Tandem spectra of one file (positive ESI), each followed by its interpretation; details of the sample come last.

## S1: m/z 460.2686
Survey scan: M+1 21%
1) (119.0855, 10000) (C9H11+)
2) (121.9013, 609)
3) (135.0800, 2534) (C9H11O+)
4) (281.1392, 692) (C15H21O5+)
5) (304.7624, 661)
6) (415.2090, 1384)
7) (425.3300, 914)
-> Tentative composition C26H38NO6+. A better scan would help confirm this. RT = 29 s CE 25.

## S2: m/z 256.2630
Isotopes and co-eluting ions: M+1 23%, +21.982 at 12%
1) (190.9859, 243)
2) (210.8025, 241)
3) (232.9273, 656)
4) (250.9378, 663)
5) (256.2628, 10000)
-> Tentative composition C16H34NO+. RT = 29 s CE 25.

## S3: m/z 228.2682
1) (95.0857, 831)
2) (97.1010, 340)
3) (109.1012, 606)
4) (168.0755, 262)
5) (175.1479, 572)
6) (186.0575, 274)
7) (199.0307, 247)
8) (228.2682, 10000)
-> Ion formula C15H34N+; adduct and structure open. A better scan would help confirm this. The spectrum may be mixed. RT = 30 s CE 25.

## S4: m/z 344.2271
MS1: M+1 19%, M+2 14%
1) (89.0600, 6450) (C4H9O2+)
2) (133.0858, 10000) (C6H13O3+)
3) (144.9229, 1973)
4) (149.9322, 2455)
5) (168.0673, 2539)
6) (176.9407, 2256)
7) (231.2452, 2439)
8) (235.2399, 2091)
9) (327.2017, 5679) (C14H31O8+ (NH3 lost))
-> Tentatively heptaethylene glycol, OCCOCCOCCOCCOCCOCCOCCO (C14H30O8, [M+NH4]+). RT = 30 s CE 25.
Ranked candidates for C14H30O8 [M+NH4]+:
  heptaethylene glycol, OCCOCCOCCOCCOCCOCCOCCO 0.62
  other 0.38

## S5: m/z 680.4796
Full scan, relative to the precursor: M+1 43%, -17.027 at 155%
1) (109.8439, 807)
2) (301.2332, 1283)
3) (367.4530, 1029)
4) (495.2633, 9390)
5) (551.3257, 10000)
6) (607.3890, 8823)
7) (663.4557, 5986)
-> Ion formula C42H67NO4P+; adduct and structure open. This ion alone may not settle the call. RT = 32 s CE 25.

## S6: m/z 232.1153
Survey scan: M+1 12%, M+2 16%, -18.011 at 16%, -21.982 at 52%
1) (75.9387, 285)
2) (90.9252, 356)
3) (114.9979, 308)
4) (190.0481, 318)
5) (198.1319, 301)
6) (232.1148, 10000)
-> Ion formula C8H19NNaO5+; adduct and structure open. This ion alone may not settle the call. RT = 33 s CE 25.

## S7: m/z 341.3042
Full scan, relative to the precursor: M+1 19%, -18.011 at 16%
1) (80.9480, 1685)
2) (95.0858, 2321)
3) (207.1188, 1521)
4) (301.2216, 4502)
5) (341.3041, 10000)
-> Ion formula C21H41O3+; adduct and structure open. A better scan would help confirm this. RT = 33 s CE 25.

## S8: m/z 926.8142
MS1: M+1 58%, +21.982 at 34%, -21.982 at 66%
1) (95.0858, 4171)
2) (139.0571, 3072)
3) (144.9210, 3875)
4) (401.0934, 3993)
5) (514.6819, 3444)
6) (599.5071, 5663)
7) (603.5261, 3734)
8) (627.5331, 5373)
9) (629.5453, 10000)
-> Ion formula C59H108NO6+; adduct and structure open. RT = 34 s CE 25.

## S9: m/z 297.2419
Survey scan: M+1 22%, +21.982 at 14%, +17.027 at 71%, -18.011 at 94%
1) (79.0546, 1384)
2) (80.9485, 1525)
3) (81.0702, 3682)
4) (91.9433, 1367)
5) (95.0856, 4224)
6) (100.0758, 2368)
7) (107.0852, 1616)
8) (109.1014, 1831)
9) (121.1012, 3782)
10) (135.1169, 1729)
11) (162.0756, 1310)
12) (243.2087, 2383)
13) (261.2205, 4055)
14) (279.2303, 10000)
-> Ion formula C18H33O3+; adduct and structure open. A better scan would help confirm this. RT = 34 s CE 25.

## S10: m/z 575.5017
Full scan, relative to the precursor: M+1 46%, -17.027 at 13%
1) (81.0700, 2004) (C6H9+)
2) (83.0860, 1125) (C6H11+)
3) (85.1015, 913) (C6H13+)
4) (95.0855, 3323) (C7H11+)
5) (97.1013, 720) (C7H13+)
6) (109.1013, 1163) (C8H13+)
7) (123.1167, 815) (C9H15+)
8) (145.8990, 618)
9) (147.1710, 580)
10) (227.2050, 1666)
11) (301.2158, 684) (C20H29O2+)
12) (313.2730, 775) (C19H37O3+)
13) (502.5678, 580)
14) (575.5026, 10000) (C37H67O4+ (precursor))
-> Tentative composition C37H67O4+. RT = 34 s CE 25.

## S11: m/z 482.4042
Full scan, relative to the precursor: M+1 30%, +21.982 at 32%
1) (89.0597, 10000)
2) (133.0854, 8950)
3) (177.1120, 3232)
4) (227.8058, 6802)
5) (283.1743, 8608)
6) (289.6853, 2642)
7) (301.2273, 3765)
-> Ion C25H56NO7+, likely [M+NH4]+ of C25H52O7; structure open. A better scan would help confirm this. RT = 34 s CE 25.
Ranked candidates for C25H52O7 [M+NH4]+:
  CCCCCCCCCCCCCOCCOCCOCCOCCOCCOCCO 0.25
  CCCCCCCCCCCC(C)OCCOCCOCCOCCOCCOCCO (in silico) 0.05
  other 0.70

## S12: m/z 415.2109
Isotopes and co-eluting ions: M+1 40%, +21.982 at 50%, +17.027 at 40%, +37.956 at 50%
1) (89.0599, 849)
2) (106.0588, 437)
3) (119.0855, 10000) (C9H11+)
4) (122.8840, 381)
5) (168.0784, 442)
6) (211.2072, 382)
7) (329.7363, 422)
-> Tentative composition C24H31O6+. RT = 34 s CE 25.
Ranked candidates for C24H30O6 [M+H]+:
  Dimethyldibenzylidene sorbitol, Cc1ccc(C2OC3COC(c4ccc(C)c(C)c4)OC3C(C(O)CO)O2)cc1C 0.22
  CCc1ccc(C2OC3COC(c4ccc(CC)cc4)OC3C(C(O)CO)O2)cc1 0.04
  other 0.74

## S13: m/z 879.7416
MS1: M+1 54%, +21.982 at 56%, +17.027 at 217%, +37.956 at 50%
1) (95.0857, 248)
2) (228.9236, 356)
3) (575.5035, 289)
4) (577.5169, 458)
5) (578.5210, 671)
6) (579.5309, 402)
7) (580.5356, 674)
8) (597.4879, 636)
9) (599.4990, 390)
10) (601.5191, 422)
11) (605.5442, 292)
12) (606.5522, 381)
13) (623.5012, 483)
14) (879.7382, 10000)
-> Ion formula C55H100NaO6+; adduct and structure open. A better scan would help confirm this. RT = 35 s CE 25.

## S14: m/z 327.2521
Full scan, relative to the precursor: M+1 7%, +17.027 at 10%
1) (81.0703, 3704) (C6H9+)
2) (83.0860, 1923) (C6H11+)
3) (89.0600, 3306)
4) (95.0855, 2893) (C7H11+)
5) (98.9845, 1801)
6) (109.1013, 4290) (C8H13+)
7) (121.1010, 1500) (C9H13+)
8) (123.1161, 3306) (C9H15+)
9) (129.0556, 1887) (C6H9O3+)
10) (133.0859, 2590)
11) (137.1322, 1895) (C10H17+)
12) (217.1943, 2102)
13) (271.2254, 2517)
14) (327.2533, 10000) (C19H35O4+ (precursor))
-> Tentative composition C19H35O4+. RT = 35 s CE 25.

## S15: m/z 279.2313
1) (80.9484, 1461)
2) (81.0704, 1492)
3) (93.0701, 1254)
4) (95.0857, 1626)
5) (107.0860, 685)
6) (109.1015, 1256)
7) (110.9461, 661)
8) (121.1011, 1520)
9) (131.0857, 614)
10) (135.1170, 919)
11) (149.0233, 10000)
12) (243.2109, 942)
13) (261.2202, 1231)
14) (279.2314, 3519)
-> Ion formula C18H31O2+; adduct and structure open. The spectrum may be mixed. RT = 35 s CE 25.

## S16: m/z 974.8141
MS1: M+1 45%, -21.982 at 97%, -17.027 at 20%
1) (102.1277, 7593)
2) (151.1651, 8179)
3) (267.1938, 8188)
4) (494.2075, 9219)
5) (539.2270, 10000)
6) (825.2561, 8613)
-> Tentative composition C63H108NO6+. Much of the strong signal is not assigned to this ion. RT = 36 s CE 25.

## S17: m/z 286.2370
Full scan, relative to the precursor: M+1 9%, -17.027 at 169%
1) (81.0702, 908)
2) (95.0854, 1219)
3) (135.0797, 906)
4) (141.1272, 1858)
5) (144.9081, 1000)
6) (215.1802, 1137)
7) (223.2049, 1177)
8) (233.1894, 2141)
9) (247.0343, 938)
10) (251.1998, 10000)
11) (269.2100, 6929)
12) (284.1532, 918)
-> Ion formula C16H32NO3+; adduct and structure open. A better scan would help confirm this. RT = 36 s CE 25.

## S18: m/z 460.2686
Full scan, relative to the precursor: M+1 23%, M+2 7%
1) (77.9031, 703)
2) (110.0194, 654)
3) (110.9506, 776)
4) (119.0855, 10000) (C9H11+)
5) (135.0805, 2083) (C9H11O+)
-> Tentative composition C26H38NO6+. A better scan would help confirm this. RT = 36 s CE 25.

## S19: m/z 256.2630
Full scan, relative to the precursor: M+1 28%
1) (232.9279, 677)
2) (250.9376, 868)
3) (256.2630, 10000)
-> Tentative composition C16H34NO+. This ion alone may not settle the call. RT = 37 s CE 25.

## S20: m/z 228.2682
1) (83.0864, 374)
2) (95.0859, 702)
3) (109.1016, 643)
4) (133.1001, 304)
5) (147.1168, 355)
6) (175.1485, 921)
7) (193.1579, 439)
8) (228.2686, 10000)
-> Tentative composition C15H34N+. The spectrum may be mixed. RT = 38 s CE 25.

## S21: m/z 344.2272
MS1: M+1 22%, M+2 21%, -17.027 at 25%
1) (77.9444, 2219)
2) (89.0600, 10000) (C4H9O2+)
3) (133.0857, 8550) (C6H13O3+)
4) (138.9517, 2284)
5) (182.9027, 2218)
6) (301.2316, 4116)
7) (327.2043, 6011)
-> Tentatively heptaethylene glycol, OCCOCCOCCOCCOCCOCCOCCO (C14H30O8, [M+NH4]+). A better scan would help confirm this. RT = 39 s CE 25.
Ranked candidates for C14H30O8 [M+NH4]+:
  heptaethylene glycol, OCCOCCOCCOCCOCCOCCOCCO 0.58
  other 0.42

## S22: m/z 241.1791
1) (81.0701, 2510) (C6H9+)
2) (93.0707, 1798) (C7H9+)
3) (95.0856, 2378) (C7H11+)
4) (102.1278, 10000)
5) (113.0962, 3003) (C7H13O+)
6) (121.0648, 2219) (C8H9O+)
7) (121.1006, 3008) (C9H13+)
8) (139.1109, 2441)
9) (187.1480, 2830) (C14H19+ (3 H2O lost))
10) (205.1230, 2074)
11) (205.1589, 2625) (C14H21O+ (2 H2O lost))
12) (223.0975, 1855)
13) (223.1697, 6592) (C14H23O2+ (H2O lost))
14) (231.2929, 1772)
-> Ion formula C14H25O3+; adduct and structure open. The spectrum may be mixed. RT = 39 s CE 25.

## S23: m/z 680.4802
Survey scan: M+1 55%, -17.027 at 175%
1) (229.7499, 1029)
2) (439.2028, 1442) (C26H32O4P+)
3) (495.2639, 7964)
4) (551.3274, 9092) (C34H48O4P+)
5) (607.3910, 10000) (C38H56O4P+ (C4H11N lost))
6) (663.4493, 4536)
-> [M+NH4]+ of C42H63O4P; probably Tris(2,4-di-tert-butylphenyl)phosphate, CC(C)(C)c1ccc(OP(=O)(Oc2ccc(C(C)(C)C)cc2C(C)(C)C)Oc2ccc(C(C)(C)C)cc2C(C)(C)C)c(C(C)(C)C)c1 or a near isomer. RT = 39 s CE 25.
Ranked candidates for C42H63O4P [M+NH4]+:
  Tris(2,4-di-tert-butylphenyl)phosphate, CC(C)(C)c1ccc(OP(=O)(Oc2ccc(C(C)(C)C)cc2C(C)(C)C)Oc2ccc(C(C)(C)C)cc2C(C)(C)C)c(C(C)(C)C)c1 0.36
  tris(3,5-ditert-butylphenyl) phosphate, CC(C)(C)c1cc(OP(=O)(Oc2cc(C(C)(C)C)cc(C(C)(C)C)c2)Oc2cc(C(C)(C)C)cc(C(C)(C)C)c2)cc(C(C)(C)C)c1 0.04
  other 0.60

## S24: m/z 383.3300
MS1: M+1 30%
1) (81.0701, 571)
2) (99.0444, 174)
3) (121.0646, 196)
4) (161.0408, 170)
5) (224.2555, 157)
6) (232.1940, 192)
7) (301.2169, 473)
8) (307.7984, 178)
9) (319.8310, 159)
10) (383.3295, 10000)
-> Ion formula C27H43O+; adduct and structure open. A better scan would help confirm this. RT = 39 s CE 25.

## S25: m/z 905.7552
1) (220.9512, 292)
2) (228.7615, 556)
3) (266.7977, 278)
4) (301.1810, 284) (C19H25O3+)
5) (301.2365, 357) (C17H33O4+)
6) (601.5195, 667) (C39H69O4+)
7) (603.5375, 800) (C39H71O4+)
8) (606.5539, 542)
9) (623.5022, 715) (C41H67O4+)
10) (625.5166, 561)
11) (738.1589, 292)
12) (905.7559, 10000) (C59H101O6+ (precursor))
-> Tentative composition C59H101O6+. The spectrum may be mixed. RT = 40 s CE 25.

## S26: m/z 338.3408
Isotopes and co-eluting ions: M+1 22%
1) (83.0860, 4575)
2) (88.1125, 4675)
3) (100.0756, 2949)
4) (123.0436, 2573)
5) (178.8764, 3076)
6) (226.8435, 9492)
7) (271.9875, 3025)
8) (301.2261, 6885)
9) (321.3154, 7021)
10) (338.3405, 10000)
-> Ion C22H44NO+, likely [M+H]+ of C22H43NO; structure open. RT = 40 s CE 25.

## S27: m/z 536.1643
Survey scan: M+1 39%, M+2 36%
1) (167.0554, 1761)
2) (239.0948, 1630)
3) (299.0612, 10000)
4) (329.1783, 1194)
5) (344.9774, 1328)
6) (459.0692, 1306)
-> Reads as siloxane background ion. RT = 40 s CE 25.

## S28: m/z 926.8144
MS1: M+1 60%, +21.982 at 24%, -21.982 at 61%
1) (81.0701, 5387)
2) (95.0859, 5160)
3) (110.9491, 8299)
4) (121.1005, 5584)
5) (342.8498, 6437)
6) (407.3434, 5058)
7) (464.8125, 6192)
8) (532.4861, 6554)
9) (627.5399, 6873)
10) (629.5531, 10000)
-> Tentative composition C59H108NO6+. RT = 40 s CE 25.

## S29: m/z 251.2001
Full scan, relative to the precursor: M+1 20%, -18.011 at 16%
1) (81.0701, 2532) (C6H9+)
2) (85.1016, 1953) (C6H13+)
3) (93.0698, 1927) (C7H9+)
4) (95.0855, 2788) (C7H11+)
5) (107.0854, 2433) (C8H11+)
6) (109.1011, 2339) (C8H13+)
7) (113.0958, 1777) (C7H13O+)
8) (121.1010, 3467) (C9H13+)
9) (133.1009, 2769) (C10H13+)
10) (135.0803, 2311) (C9H11O+)
11) (135.1159, 2006)
12) (215.1787, 4348)
13) (233.1885, 4075)
14) (251.2003, 10000) (C16H27O2+ (precursor))
-> Ion formula C16H27O2+; adduct and structure open. RT = 40 s CE 25.
Ranked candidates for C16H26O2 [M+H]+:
  Sclareolide, CC1(C)CCCC2(C)C1CCC1(C)OC(=O)CC12 0.05
  other 0.95

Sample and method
Species: Mus musculus
Acquired on: Thermo Q Exactive Plus Orbitrap
Sample: genotype: wild type; treatment: 24 h fasting then N-acetylcysteine; time: 3 h NAC; method: positive mode, reversed phase C18; material: liver; chromatography: Reversed phase; ACQUITY UPLC CSH C18 (100 x 2.1mm,1.7um)
Dataset: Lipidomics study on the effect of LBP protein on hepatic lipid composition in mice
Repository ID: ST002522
